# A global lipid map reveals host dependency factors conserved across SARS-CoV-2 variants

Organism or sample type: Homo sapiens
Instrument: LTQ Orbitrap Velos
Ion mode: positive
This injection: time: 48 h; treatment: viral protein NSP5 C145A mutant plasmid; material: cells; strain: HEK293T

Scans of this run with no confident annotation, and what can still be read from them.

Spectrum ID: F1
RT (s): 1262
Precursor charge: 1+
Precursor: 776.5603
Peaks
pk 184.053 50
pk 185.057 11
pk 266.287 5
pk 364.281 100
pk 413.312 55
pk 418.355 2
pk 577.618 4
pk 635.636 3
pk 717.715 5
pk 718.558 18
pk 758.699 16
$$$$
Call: Tentative composition C45H79NO7P+.

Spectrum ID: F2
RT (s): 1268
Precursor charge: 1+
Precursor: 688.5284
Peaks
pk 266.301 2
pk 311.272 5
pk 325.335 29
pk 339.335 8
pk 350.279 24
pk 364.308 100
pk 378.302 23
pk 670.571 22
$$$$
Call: Composition C38H75NO7P+; not identified further. A better scan would help confirm this.

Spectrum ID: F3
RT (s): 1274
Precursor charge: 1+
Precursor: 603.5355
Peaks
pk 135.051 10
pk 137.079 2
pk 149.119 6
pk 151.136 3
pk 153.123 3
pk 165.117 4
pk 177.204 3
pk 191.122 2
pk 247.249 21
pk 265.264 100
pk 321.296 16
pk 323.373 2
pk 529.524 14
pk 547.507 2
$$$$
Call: Tentative composition C39H71O4+. A better scan would help confirm this. Much of the strong signal is not assigned to this ion.

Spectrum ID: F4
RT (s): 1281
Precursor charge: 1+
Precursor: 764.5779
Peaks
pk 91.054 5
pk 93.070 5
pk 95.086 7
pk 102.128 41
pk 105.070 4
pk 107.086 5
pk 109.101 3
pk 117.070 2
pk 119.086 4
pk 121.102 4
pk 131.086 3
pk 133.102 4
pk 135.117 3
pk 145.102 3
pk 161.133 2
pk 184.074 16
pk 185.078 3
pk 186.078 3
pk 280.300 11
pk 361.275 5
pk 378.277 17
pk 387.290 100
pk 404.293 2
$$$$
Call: Low-mass fragments fit 102.128 C6H16N+, 95.086 C7H11+, 93.070 C7H9+. No formula scored well. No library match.

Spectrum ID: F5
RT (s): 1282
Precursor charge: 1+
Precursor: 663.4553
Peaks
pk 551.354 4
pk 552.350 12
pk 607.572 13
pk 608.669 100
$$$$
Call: Composition C42H64O4P+; not identified further. A better scan would help confirm this. Much of the strong signal is not assigned to this ion.

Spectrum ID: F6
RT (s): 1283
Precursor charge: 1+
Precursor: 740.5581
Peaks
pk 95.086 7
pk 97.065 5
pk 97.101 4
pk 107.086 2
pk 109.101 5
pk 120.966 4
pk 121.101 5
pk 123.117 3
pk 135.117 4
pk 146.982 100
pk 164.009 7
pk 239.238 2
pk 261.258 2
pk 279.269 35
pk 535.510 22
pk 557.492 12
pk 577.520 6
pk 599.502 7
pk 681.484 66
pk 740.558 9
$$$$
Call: C40H80NNaO7P+; most likely C40H80NO7P as [M+Na]+. No structure assigned. (p = 0.88).
Peaks:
  95.086: C7H11+
  97.065: C6H9O+
  97.101: C7H13+
  109.101: C8H13+
  121.101: C9H13+
  135.117: C10H15+
  146.982: C2H5NaO4P+
  164.009: C2H8NNaO4P+
  279.269: C19H35O+
  557.492: C35H66NaO3+ (C5H14NO4P lost)
  681.484: C37H71NaO7P+ (C3H9N lost)
  740.558: C40H80NNaO7P+ (precursor)

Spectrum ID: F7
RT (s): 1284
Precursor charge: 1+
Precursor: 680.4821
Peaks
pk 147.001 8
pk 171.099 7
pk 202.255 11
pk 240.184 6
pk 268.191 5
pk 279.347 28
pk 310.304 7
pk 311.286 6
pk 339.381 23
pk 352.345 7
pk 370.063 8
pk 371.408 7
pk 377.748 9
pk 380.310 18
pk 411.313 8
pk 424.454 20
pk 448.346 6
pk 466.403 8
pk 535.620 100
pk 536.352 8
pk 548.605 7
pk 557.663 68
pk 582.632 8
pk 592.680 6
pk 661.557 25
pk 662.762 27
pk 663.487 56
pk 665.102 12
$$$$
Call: Tentative composition C42H67NO4P+. Another ion of the same compound would help confirm this. Much of the strong signal is not assigned to this ion.

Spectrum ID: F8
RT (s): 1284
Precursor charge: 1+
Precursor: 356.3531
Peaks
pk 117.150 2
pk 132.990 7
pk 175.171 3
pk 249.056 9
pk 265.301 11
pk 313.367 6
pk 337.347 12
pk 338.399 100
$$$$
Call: Composition C22H46NO2+; not identified further. Much of the strong signal is not assigned to this ion.

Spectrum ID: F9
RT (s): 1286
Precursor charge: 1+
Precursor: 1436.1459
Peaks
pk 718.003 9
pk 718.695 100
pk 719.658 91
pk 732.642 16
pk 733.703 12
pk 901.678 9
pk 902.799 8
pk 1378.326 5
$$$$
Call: Tentative composition C80H161N2O14P2+. Another ion of the same compound would help confirm this. Much of the strong signal is not assigned to this ion.

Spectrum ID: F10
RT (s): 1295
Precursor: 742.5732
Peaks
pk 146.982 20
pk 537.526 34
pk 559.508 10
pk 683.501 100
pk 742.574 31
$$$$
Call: C40H82NNaO7P+; most likely C40H82NO7P as [M+Na]+. No structure assigned. Likely class: Glycerophospholipids. (p = 0.95).
Peaks:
  146.982: C2H5NaO4P+
  537.526: C35H69O3+
  683.501: C37H73NaO7P+ (C3H9N lost)
  742.574: C40H82NNaO7P+ (precursor)

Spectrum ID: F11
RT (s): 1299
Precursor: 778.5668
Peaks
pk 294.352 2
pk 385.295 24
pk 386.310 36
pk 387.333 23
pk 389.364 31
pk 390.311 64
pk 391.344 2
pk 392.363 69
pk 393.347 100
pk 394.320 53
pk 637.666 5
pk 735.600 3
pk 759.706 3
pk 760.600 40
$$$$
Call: Tentative composition C45H79NO7P+. The selected precursor is its M+2 isotope peak.

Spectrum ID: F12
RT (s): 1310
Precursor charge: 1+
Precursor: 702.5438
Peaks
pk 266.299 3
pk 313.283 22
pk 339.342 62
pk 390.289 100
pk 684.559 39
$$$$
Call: Tentative composition C39H77NO7P+. A better scan would help confirm this. Much of the strong signal is not assigned to this ion.

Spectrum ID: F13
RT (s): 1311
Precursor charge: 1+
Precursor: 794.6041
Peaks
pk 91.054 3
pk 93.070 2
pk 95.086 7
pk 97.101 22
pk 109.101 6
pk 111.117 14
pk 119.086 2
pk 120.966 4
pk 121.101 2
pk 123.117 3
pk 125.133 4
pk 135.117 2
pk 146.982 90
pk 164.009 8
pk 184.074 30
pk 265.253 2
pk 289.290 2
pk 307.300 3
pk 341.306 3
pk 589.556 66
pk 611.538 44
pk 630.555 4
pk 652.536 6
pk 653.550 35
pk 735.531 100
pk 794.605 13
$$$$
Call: Tentatively the lipid PC O-36:2 (C44H86NO7P, [M+Na]+). (p = 0.64).
Peaks:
  95.086: C7H11+
  97.101: C7H13+
  109.101: C8H13+
  111.117: C8H15+
  125.133: C9H17+
  146.982: C2H5NaO4P+
  164.009: C2H8NNaO4P+
  611.538: C39H72NaO3+ (C5H14NO4P lost)
  735.531: C41H77NaO7P+ (C3H9N lost)
  794.605: C44H86NNaO7P+ (precursor)

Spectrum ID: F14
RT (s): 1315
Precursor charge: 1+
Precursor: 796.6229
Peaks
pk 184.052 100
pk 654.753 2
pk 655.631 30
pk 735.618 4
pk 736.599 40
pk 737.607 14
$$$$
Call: Tentative composition C46H87NO7P+. A better scan would help confirm this. (p = 0.84)

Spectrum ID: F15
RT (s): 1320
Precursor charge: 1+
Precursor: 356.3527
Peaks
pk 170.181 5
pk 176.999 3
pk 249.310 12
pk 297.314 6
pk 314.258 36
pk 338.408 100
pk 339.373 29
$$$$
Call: Tentative composition C22H46NO2+. Much of the strong signal is not assigned to this ion.

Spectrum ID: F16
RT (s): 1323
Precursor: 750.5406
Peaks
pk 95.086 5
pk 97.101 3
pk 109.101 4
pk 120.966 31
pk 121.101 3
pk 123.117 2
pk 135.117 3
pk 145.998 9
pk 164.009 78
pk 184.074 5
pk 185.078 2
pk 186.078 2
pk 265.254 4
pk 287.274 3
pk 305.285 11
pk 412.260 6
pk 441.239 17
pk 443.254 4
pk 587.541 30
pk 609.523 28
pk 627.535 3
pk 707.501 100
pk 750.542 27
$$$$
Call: Tentative composition C41H78NNaO7P+. Another ion of the same compound would help confirm this. (p = 0.69).
Peaks:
  95.086: C7H11+
  145.998: C2H6NNaO3P+
  164.009: C2H8NNaO4P+
  305.285: C21H37O+
  412.260: C20H40NNaO4P+
  441.239: C21H39NaO6P+
  587.541: C39H71O3+ (C2H7NNaO4P lost)
  707.501: C39H73NaO7P+ (C2H5N lost)
  750.542: C41H78NNaO7P+ (precursor)

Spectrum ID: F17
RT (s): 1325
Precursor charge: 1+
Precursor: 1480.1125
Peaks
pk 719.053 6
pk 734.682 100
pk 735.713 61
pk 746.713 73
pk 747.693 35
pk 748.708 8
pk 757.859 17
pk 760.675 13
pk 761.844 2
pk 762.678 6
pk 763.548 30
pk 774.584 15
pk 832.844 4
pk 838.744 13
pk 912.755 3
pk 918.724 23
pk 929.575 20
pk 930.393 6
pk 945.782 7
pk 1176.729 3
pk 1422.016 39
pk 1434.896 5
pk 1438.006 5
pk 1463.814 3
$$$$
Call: Tentative composition C84H157N2O14P2+. Another ion of the same compound would help confirm this. Much of the strong signal is not assigned to this ion.

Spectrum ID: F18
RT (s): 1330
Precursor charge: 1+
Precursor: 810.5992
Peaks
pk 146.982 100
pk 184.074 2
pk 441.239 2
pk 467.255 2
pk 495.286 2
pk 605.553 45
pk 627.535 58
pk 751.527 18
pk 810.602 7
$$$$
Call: Composition C44H86NNaO8P+; not identified further. A better scan would help confirm this. (p = 0.92).
Peaks:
  146.982: C2H5NaO4P+
  605.553: C39H73O4+
  751.527: C41H77NaO8P+ (C3H9N lost)
  810.602: C44H86NNaO8P+ (precursor)

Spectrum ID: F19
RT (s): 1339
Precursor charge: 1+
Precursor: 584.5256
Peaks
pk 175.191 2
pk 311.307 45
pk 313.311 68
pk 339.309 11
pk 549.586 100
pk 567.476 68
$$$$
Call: Tentative composition C35H70NO5+. Much of the strong signal is not assigned to this ion.
